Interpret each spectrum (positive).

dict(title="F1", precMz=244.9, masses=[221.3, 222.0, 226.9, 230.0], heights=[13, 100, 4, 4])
Likely inorganic or metal-containing ion. tR 1.4 min.

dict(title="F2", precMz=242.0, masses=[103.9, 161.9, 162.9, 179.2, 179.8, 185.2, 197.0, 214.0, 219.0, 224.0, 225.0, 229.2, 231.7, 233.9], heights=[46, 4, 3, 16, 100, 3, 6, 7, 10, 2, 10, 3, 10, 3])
Likely inorganic or metal-containing ion. tR 1.4 min.

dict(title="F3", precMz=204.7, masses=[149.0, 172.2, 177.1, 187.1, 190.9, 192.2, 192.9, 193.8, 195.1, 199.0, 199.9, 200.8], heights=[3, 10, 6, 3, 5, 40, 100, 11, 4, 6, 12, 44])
Likely inorganic or metal-containing ion. tR 11.8 min.

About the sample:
Organism or sample type: Okeania hirsuta
Project: Cyanobacteria, Okeania hirsuta
